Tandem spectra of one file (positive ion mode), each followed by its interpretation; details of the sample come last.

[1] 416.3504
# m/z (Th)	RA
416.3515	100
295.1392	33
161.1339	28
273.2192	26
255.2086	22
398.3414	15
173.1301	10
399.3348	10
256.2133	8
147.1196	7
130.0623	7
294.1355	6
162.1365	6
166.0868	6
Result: Ion formula C27H46NO2+; adduct and structure open. This scan alone may not settle the call. Retention time: 5.4 min.

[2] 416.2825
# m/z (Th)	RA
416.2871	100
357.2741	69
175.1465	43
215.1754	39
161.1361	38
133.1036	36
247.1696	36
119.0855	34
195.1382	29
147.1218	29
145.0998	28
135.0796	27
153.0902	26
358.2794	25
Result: Low-mass fragments fit 119.0855 C9H11+. Formula: undetermined. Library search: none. Retention time: 6.3 min.

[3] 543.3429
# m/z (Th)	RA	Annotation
309.2556	100	C23H33+
355.2588	51
337.2509	31	C24H33O+
310.2593	26
526.3155	20	C31H44NO6+ (NH3 lost)
356.2632	19
373.2712	16	C24H37O3+
145.1004	12	C11H13+
527.3182	9
319.2424	9	C24H31+
215.1786	9	C16H23+
199.1464	8	C15H19+
149.1324	7	C11H17+
374.2740	7
Result: Tentative composition C31H47N2O6+. Confidence 0.56. Retention time: 6.2 min.
Ranked candidates for C31H43NO6 [M+NH4]+: Cc1ccc(OC(=O)CCC(C)C2CCC3C4CCC5CC(O)CCC5(C)C4CC(=O)C23C)c([N+](=O)[O-])c1 (in silico) (0.06); CC(CCC(=O)Nc1ccc(O)c(C(=O)O)c1)C1CCC2C3CCC4CC(O)CCC4(C)C3CC(=O)C12C (in silico) (0.04); something else (0.90)

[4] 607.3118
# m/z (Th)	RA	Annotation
166.0851	100	C9H12NO2+
180.1021	54	C10H14NO2+
291.1712	39
148.0761	24	C9H10NO+
273.1557	16
292.1765	13
301.1503	11	C12H21N4O5+
167.0890	10
303.1738	9	C22H23O+
168.1006	8	C9H14NO2+
150.0909	8	C9H12NO+
341.1497	7
346.1462	6
357.1414	6
Result: Tentative composition C33H43N4O7+. Confidence 0.54. Retention time: 5.0 min.

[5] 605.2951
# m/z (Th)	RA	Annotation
480.2076	100	C26H30N3O6+
299.1351	83
180.1010	67	C10H14NO2+
452.2142	36	C25H30N3O5+
481.2100	33
588.2863	32
587.2855	26	C33H39N4O6+ (H2O lost)
462.1964	25
303.1674	24	C17H23N2O3+
301.1440	14
300.1411	12
287.1437	12	C21H19O+
463.2001	11
229.1278	10	C9H17N4O3+
Result: Likely formula C33H40N4O7 ([M+H]+, ion C33H41N4O7+). Class: Tetrapyrroles and derivatives. Confidence 0.88. Retention time: 4.9 min.

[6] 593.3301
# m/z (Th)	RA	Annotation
180.1004	100	C10H14NO2+
303.1678	37	C17H23N2O3+
181.1043	16
343.1606	14	C14H23N4O6+
304.1698	8
344.1720	7
468.2456	7	C26H34N3O5+
124.0756	2
469.2439	2
182.1068	2
301.1518	1
345.1611	1
385.1695	1
591.2984	1
Result: Tentatively Urobilinogen, CCC1=C(C)C(Cc2[nH]c(Cc3[nH]c(CC4NC(=O)C(C)=C4CC)c(C)c3CCC(=O)O)c(CCC(=O)O)c2C)NC1=O (C33H44N4O6, [M+H]+). Class: Tetrapyrroles and derivatives. Confidence 0.65. Retention time: 5.6 min.
Ranked candidates for C33H44N4O6 [M+H]+: Urobilinogen, CCC1=C(C)C(Cc2[nH]c(Cc3[nH]c(CC4NC(=O)C(C)=C4CC)c(C)c3CCC(=O)O)c(CCC(=O)O)c2C)NC1=O (0.65); CCC1=C(C)C(Cc2[nH]c(Cc3[nH]c(CC4NC(=O)C(CC)=C4C)c(C)c3CCC(=O)O)c(CCC(=O)O)c2C)NC1=O (0.06); something else (0.29)

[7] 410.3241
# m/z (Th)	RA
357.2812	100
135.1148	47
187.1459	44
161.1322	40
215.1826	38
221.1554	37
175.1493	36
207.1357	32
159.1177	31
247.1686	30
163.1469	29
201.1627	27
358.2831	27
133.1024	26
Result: Ion formula C24H44NO4+; adduct and structure open. Retention time: 6.2 min.

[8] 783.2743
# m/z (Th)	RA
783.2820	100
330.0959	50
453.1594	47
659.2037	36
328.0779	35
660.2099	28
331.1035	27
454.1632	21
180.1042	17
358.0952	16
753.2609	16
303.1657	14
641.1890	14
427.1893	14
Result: Mass differences fit CH2O to 753.2609. Formula: undetermined. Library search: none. Retention time: 5.2 min.

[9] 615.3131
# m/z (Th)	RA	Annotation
313.1490	100
325.1504	62
202.0841	58
615.3064	23	precursor
314.1581	12
315.1516	10
490.2408	8
146.0567	8	C7H9NNaO+
327.1639	8
413.2249	6
326.1485	6
137.0603	6	C8H9O2+
396.1422	6
268.0886	5	C9H15N3NaO5+
Result: Tentative composition C33H44N4NaO6+. Class: Tetrapyrroles and derivatives. Confidence 0.56. Retention time: 5.7 min.
Ranked candidates for C33H44N4O6 [M+Na]+: Urobilinogen, CCC1=C(C)C(Cc2[nH]c(Cc3[nH]c(CC4NC(=O)C(C)=C4CC)c(C)c3CCC(=O)O)c(CCC(=O)O)c2C)NC1=O (0.46); something else (0.54)

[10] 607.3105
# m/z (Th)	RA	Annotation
166.0848	100	C9H12NO2+
291.1685	37	C16H23N2O3+
180.1009	32	C10H14NO2+
148.0765	25
303.1640	21	C12H23N4O5+
480.1295	12
273.1559	10
301.1528	10	C17H21N2O3+
482.2255	10	C26H32N3O6+
289.1516	8	C16H21N2O3+
359.1593	7	C19H23N2O5+
304.1658	7
292.1607	7
167.0897	6
Result: Tentative composition C33H43N4O7+. Class: Tetrapyrroles and derivatives. This scan alone may not settle the call. Confidence 0.86. Retention time: 5.0 min.

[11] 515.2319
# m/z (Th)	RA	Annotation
380.1978	100
338.1505	83	C24H20NO+
406.1793	26
320.1390	24
381.2029	16
238.0977	12
339.1483	11
306.1259	10
321.1430	8
239.1076	7	C13H16FO3+
292.1435	5
280.1505	5	C19H19FN+
253.1363	5	C18H18F+
364.1325	5
Result: Likely formula C31H31FN2O4 ([M+H]+, ion C31H32FN2O4+). Confidence 0.81. Retention time: 6.0 min.
Ranked candidates for C31H31FN2O4 [M+H]+: CC(C)c1c(C(=O)Nc2ccc(O)cc2)c(-c2ccccc2)c(-c2ccc(F)cc2)n1CCCCC(=O)O (in silico) (0.16); something else (0.84)

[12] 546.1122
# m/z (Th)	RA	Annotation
510.0928	100	C27H16N3O8+ (2 H2O lost)
528.0978	42	C27H18N3O9+ (H2O lost)
337.2491	40
511.0948	39
529.1050	35	C27H19N3O9+•
492.0821	20	C27H14N3O7+ (3 H2O lost)
218.0811	19	C12H12NO3+
338.2511	18
185.0988	18
236.0905	18
546.1157	18	precursor
331.0750	16
490.2932	15
349.0840	14
Result: Likely formula C27H19N3O10 ([M+H]+, ion C27H20N3O10+). Confidence 0.89. Retention time: 5.3 min.

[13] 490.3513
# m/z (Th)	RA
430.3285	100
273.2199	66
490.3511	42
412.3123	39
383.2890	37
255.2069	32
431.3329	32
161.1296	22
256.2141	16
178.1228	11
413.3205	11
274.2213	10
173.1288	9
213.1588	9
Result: Ion formula C29H48NO5+; adduct and structure open. This scan alone may not settle the call. Retention time: 4.9 min.

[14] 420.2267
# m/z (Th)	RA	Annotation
295.1434	100	C18H19N2O2+
166.0857	30	C9H12NO2+
130.0652	28	C9H8N+
296.1466	18
180.1011	11	C10H14NO2+
277.1346	7
235.1185	6
280.1178	5
164.0683	4
236.1287	3
297.1478	3
131.0681	2
222.1185	2
136.0736	2
Result: Tentative composition C25H30N3O3+. Confidence 0.61. Retention time: 5.3 min.

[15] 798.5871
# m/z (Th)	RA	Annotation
391.2830	100	C24H39O4+
373.2727	87	C24H37O3+
413.2693	40
392.2857	31
355.2590	29	C24H35O2+
374.2758	15
356.2658	8
411.2001	7	C21H31O8+
409.2612	5
411.2503	5	C26H35O4+
393.2928	5
161.1346	3
403.2147	3
299.1350	3
Result: Tentative composition C48H80NO8+. Another ion of the same compound would help confirm this. Confidence 0.53. Retention time: 5.8 min.

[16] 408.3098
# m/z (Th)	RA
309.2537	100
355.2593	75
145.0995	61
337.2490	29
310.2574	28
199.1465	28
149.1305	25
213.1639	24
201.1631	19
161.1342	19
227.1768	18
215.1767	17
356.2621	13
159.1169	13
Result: Ion formula C24H42NO4+; adduct and structure open. This scan alone may not settle the call. Retention time: 6.0 min.

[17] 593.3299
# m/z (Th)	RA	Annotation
180.1014	100	C10H14NO2+
303.1693	31	C17H23N2O3+
343.1657	22
344.1724	21	C22H22N3O+
181.1047	6
304.1655	6
232.0979	6
468.2538	6	C31H34NO3+
124.0742	6	C7H10NO+
181.0802	4	C5H13N2O5+
247.0541	4
467.2402	4
289.1541	3
183.0149	3
Result: Tentatively Urobilinogen, CCC1=C(C)C(Cc2[nH]c(Cc3[nH]c(CC4NC(=O)C(C)=C4CC)c(C)c3CCC(=O)O)c(CCC(=O)O)c2C)NC1=O (C33H44N4O6, [M+H]+). Class: Tetrapyrroles and derivatives. Confidence 0.61. Retention time: 5.6 min.
Ranked candidates for C33H44N4O6 [M+H]+: Urobilinogen, CCC1=C(C)C(Cc2[nH]c(Cc3[nH]c(CC4NC(=O)C(C)=C4CC)c(C)c3CCC(=O)O)c(CCC(=O)O)c2C)NC1=O (0.61); CCC1=C(C)C(Cc2[nH]c(Cc3[nH]c(CC4NC(=O)C(CC)=C4C)c(C)c3CCC(=O)O)c(CCC(=O)O)c2C)NC1=O (0.06); something else (0.33)

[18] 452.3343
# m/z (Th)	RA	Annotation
357.2767	100	C24H37O2+ (C2H9NO3 lost)
358.2754	30
247.1631	29
147.1171	28	C11H15+
215.1786	24	C16H23+
161.1304	21
135.1182	19
163.1469	18	C12H19+
175.1489	15
149.1316	15	C11H17+
133.1012	15	C10H13+
261.1818	14	C17H25O2+
201.1639	14	C15H21+
149.0927	13
Result: Likely formula C26H42O5 ([M+NH4]+, ion C26H46NO5+). Class: Steroids and steroid derivatives. Confidence 0.80. Retention time: 6.2 min.
Ranked candidates for C26H42O5 [M+NH4]+: CC(=O)OC1CCC2(C)C(CCC3C2CC(O)C2(C)C(C(C)CCC(=O)O)CCC32)C1 (0.21); CC(=O)OC1CC2CC(O)CCC2(C)C2CCC3(C)C(C(C)CCC(=O)O)CCC3C12 (0.17); CC(=O)OC1CCC2(C)C(C1)CC(O)C1C2CCC2(C)C(C(C)CCC(=O)O)CCC12 (0.11); CC(=O)OC1CC2C(CCC3CC(O)CCC32C)C2CCC(C(C)CCC(=O)O)C12C (0.06); CC(=O)OC1CCC2(C)C3CCC4(C)C(C(C)CCC(=O)O)CCC4C3CCC2(O)C1 (0.04); something else (0.41)

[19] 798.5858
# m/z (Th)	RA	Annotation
391.2826	100	C24H39O4+
373.2719	48	C24H37O3+
392.2864	26
355.2618	14	C24H35O2+
413.2651	13	C26H37O4+
374.2757	13
408.3102	6	C24H42NO4+
309.2562	4	C23H33+
356.2650	4
393.2901	3
605.3964	3
605.8978	3
337.2524	3
375.2776	2
Result: Tentative composition C48H80NO8+. Another ion of the same compound would help confirm this. Confidence 0.78. Retention time: 5.9 min.

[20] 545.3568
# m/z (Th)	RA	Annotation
492.3065	100	C31H42NO4+ (2 H2O + NH3 lost)
339.2652	46
493.3106	31
321.2525	18	C19H33N2O2+
215.1731	15	C11H23N2O2+
229.1571	15	C16H21O+
159.1162	14	C12H15+
161.1294	13
295.2392	12	C22H31+
236.0901	12	C12H14NO4+
201.1650	12
340.2689	11
135.1152	11	C10H15+
494.3221	11
Result: Likely formula C31H45NO6 ([M+NH4]+, ion C31H49N2O6+). Confidence 0.75. Retention time: 6.5 min.
Ranked candidates for C31H45NO6 [M+NH4]+: CC(CCC(=O)Nc1ccc(O)c(C(=O)O)c1)C1CCC2C3C(O)CC4CC(O)CCC4(C)C3CCC12C (0.36); something else (0.64)

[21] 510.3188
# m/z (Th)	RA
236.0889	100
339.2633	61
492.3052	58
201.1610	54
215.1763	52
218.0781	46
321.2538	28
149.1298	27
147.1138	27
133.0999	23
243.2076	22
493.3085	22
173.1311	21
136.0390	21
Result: Tentative composition C31H44NO5+. Another ion of the same compound would help confirm this. Some main peaks are unassigned, so the spectrum may be mixed. Retention time: 6.1 min.

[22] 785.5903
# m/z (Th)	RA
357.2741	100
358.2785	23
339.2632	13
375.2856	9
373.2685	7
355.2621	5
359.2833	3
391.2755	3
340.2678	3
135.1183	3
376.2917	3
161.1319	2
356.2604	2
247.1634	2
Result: Ion formula C48H81O8+; adduct and structure open. This scan alone may not settle the call. Some main peaks are unassigned, so the spectrum may be mixed. Retention time: 5.9 min.

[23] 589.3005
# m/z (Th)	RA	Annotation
464.2104	100	C30H28N2O3+•
466.2270	74
465.2179	60	C30H29N2O3+
348.2038	29	C22H26N3O+
421.2301	26	C22H33N2O6+
343.1602	25	C14H23N4O6+
299.1338	22	C12H19N4O5+
467.2313	19
406.2065	15	C21H30N2O6+•
589.2985	15	precursor
346.1846	13
392.1905	12	C20H28N2O6+•
447.2092	9
405.1943	9
Result: Likely formula C33H40N4O6 ([M+H]+, ion C33H41N4O6+). Class: Tetrapyrroles and derivatives. Confidence 0.86. Retention time: 4.8 min.
Ranked candidates for C33H40N4O6 [M+H]+: CC=C1C(=CC2=NC(=Cc3[nH]c(CC4NC(=O)C(CC)=C4C)c(C)c3CCC(=O)O)C(CCC(=O)O)=C2C)NC(=O)C1C (in silico) (0.13); something else (0.87)

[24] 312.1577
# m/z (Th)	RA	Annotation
169.0626	100
141.0685	91	C11H9+
199.0702	20
149.0584	15	C9H9O2+
197.0599	14	C13H9O2+
227.0683	13	C14H11O3+ (C5H11N lost)
131.0468	11
103.0530	11	C8H7+
105.0319	9	C7H5O+
170.0663	9
142.0722	9
164.1043	5
168.0541	5
138.0889	4
Result: Ion formula C19H22NO3+; adduct and structure open. Class: Benzodioxoles. This scan alone may not settle the call. Confidence 0.98. Retention time: 6.4 min.

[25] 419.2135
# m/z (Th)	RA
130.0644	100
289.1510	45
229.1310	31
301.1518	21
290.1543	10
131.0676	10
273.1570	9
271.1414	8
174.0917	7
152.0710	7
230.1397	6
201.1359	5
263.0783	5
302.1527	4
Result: Likely formula C25H27N3O3 ([M+H]+, ion C25H28N3O3+). What was isolated is the M+1 isotope of that ion. Confidence 0.71. Retention time: 5.7 min.

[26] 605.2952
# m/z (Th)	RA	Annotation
480.2103	100	C26H30N3O6+
180.0996	61
587.2903	58
299.1353	57
481.2187	55	C28H33O7+
452.2129	48	C25H30N3O5+
462.1992	30	C26H28N3O5+
287.1330	24	C11H19N4O5+
303.1674	22	C17H23N2O3+
588.2850	21
589.3160	15
301.1453	14
482.2314	13	C31H32NO4+
465.2161	13	C30H29N2O3+
Result: Likely formula C33H40N4O7 ([M+H]+, ion C33H41N4O7+). Class: Tetrapyrroles and derivatives. This scan alone may not settle the call. Confidence 0.87. Retention time: 4.9 min.

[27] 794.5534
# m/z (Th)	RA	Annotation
389.2643	100	C24H37O4+
371.2542	78	C24H35O3+
411.2440	45
406.2914	29	C24H40NO4+
390.2659	28
372.2567	14
325.2456	8
407.2998	7	C21H43O7+
373.2634	6
391.2721	4
408.2997	4
181.0779	3
409.1723	2
405.2497	2
Result: Tentative composition C48H76NO8+. Another ion of the same compound would help confirm this. Confidence 0.77. Retention time: 6.1 min.

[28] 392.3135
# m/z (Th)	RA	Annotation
357.2754	100	C24H37O2+ (H2O + NH3 lost)
147.1152	64	C11H15+
215.1773	51	C16H23+
133.1000	48	C10H13+
135.1159	46	C10H15+
161.1309	43	C12H17+
247.1672	41	C16H23O2+
201.1626	39	C15H21+
109.1009	36	C8H13+
149.1307	34	C11H17+
107.0854	32	C8H11+
374.3032	30	C24H40NO2+ (H2O lost)
261.1820	30	C17H25O2+
175.1459	28
Result: Ion formula C24H42NO3+; adduct and structure open. Class: Steroids and steroid derivatives. This scan alone may not settle the call. Confidence 0.91. Retention time: 5.1 min.

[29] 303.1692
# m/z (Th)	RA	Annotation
243.1463	100	C15H19N2O+ (C2H4O2 lost)
215.1138	28
213.1018	26	C13H13N2O+ (C4H10O2 lost)
244.1453	17	C16H20O2+•
230.1369	16
229.1293	16
187.1173	16
227.1170	15	C14H15N2O+ (C3H8O2 lost)
180.0997	14	C10H14NO2+
123.0422	13
200.0888	13
198.1249	13
303.1686	12	precursor
120.0817	12
Result: Tentative composition C17H23N2O3+. Confidence 0.68. Retention time: 5.1 min.

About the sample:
The study covers: Homo sapiens, Bacteria
Acquired on: Orbitrap Fusion
Preparation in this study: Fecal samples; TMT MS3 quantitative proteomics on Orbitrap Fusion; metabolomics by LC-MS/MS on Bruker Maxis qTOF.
Project: UC Severity Multiomics MSV000082094
MassIVE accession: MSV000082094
